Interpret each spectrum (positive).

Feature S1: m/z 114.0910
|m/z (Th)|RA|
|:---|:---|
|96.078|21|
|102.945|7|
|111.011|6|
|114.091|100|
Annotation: The ion is C6H12NO+. This scan alone may not settle the call. RT = 9.4 min

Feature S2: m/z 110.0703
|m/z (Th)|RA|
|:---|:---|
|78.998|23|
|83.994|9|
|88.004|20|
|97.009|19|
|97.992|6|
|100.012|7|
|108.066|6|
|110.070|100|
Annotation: Tentative composition C5H8N3+. This scan alone may not settle the call. RT = 9.2 min

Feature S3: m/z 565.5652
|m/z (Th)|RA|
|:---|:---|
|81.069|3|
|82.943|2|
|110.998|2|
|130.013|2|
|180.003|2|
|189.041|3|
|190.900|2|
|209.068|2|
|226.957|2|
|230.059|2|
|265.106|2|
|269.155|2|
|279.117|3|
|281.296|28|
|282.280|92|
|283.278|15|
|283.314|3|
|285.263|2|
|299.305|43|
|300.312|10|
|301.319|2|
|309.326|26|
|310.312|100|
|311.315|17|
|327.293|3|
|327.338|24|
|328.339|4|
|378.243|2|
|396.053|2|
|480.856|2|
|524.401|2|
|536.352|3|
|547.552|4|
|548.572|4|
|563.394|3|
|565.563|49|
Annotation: The ion is C36H73N2O2+. This scan alone may not settle the call. RT = 9.5 min

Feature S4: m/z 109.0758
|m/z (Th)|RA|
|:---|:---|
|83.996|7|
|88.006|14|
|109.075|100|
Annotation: The ion is C6H9N2+. This scan alone may not settle the call. RT = 9.7 min

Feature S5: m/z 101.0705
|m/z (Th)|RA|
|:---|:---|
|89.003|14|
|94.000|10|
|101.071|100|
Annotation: Tentative composition C4H9N2O+. This scan alone may not settle the call. RT = 8.8 min

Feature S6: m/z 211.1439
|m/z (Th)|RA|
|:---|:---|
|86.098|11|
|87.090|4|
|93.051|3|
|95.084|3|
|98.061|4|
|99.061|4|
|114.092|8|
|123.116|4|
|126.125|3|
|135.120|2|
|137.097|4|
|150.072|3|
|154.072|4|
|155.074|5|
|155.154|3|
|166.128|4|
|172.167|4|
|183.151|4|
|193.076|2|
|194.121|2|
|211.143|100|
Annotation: The ion is C11H19N2O2+. RT = 8.8 min

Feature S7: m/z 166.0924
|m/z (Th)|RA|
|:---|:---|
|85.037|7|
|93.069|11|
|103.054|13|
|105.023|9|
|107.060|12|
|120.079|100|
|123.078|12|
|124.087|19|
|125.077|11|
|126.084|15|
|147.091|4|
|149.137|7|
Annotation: No confident match or formula. RT = 8.8 min

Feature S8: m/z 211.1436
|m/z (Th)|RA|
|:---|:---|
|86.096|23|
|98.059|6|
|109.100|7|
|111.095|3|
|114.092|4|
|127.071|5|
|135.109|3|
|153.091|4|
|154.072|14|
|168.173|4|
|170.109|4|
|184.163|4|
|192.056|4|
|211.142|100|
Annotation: Ion C11H19N2O2+, likely [M+H]+ of C11H18N2O2; structure open. Confidence 0.86. RT = 9.3 min

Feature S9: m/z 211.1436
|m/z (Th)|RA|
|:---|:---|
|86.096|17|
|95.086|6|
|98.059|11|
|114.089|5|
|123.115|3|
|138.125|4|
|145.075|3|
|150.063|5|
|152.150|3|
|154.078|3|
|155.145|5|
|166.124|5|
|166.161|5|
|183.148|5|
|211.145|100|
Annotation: Ranked ion formulas (unconfirmed): C11H19N2O2+ 0.30. Precursor loses CO to 183.148. By mass alone: 95.086 C7H11+, 86.096 C5H12N+. Commonly read as 86.096 (leucine or isoleucine immonium), though other structures fit. RT = 8.3 min

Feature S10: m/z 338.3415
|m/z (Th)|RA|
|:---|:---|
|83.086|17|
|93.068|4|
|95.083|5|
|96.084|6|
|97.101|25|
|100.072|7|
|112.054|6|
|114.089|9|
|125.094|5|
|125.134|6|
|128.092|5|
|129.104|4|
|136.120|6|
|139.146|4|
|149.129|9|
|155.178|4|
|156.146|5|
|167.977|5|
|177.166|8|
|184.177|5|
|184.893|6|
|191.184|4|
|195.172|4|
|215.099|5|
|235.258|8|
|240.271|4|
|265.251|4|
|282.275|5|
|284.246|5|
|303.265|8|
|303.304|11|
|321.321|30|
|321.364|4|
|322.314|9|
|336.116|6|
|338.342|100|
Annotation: The ion is C22H44NO+. RT = 7.7 min

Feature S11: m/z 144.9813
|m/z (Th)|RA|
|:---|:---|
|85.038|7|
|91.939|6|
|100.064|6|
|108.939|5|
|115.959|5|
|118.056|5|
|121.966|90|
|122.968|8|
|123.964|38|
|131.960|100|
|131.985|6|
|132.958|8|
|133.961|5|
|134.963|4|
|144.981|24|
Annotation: Reads as inorganic or metal-containing ion. Confidence 0.80. RT = 9.2 min

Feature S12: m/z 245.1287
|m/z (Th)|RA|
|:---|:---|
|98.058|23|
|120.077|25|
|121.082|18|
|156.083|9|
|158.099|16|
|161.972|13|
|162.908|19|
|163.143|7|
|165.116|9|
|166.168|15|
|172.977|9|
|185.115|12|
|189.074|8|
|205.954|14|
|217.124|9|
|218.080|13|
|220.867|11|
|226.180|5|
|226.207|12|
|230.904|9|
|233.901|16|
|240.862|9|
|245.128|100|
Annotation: Ion C14H17N2O2+, likely [M+H]+ of C14H16N2O2; structure open. Some main peaks are unassigned, so the spectrum may be mixed. RT = 8.2 min

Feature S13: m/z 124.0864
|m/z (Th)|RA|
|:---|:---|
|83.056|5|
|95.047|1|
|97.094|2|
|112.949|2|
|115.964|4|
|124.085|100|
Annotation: Tentative composition C6H10N3+. RT = 8.0 min

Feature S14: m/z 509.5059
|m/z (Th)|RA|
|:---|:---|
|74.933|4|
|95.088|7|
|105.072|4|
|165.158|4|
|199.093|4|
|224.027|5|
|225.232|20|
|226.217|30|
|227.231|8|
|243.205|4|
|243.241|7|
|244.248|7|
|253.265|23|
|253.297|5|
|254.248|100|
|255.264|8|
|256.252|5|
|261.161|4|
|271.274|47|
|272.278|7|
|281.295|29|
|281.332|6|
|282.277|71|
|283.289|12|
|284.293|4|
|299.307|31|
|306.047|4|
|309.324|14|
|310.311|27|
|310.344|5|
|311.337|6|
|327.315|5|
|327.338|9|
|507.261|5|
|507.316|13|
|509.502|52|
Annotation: Ion C32H65N2O2+, likely [M+H]+ of C32H64N2O2; structure open. Class: Fatty Acyls. This scan alone may not settle the call. Confidence 0.89. RT = 9.3 min.
Chance of each structure for C32H64N2O2 [M+H]+: N-[2-(tetradecanoylamino)ethyl]hexadecanamide, CCCCCCCCCCCCCCCC(=O)NCCNC(=O)CCCCCCCCCCCCC (0.45) | none of these (0.55)

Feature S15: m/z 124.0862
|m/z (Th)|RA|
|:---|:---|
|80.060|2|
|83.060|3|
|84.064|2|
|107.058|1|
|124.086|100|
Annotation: The ion is C6H10N3+. RT = 8.9 min

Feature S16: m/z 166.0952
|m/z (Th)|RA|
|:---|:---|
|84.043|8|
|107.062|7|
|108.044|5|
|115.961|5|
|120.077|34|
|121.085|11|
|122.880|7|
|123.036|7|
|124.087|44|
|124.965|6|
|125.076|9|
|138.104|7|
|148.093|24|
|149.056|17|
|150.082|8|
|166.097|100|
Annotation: By mass alone: 121.085 C5H13O3+, 84.043 C4H6NO+. Commonly read as 84.043 (glutamate or glutamine fragment), though other structures fit. RT = 9.5 min

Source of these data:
Study organism: Homo sapiens
Mass spectrometer: maXis
Setting: aerobic
Medium: reinforced clostridial medium
Strain: Lactobacillus crispatus 125-2-CHN
Extract: SPE, 100% methanol elution
Method: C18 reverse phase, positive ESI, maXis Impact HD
Material: culture supernatant
Data set: HMP cultures full set
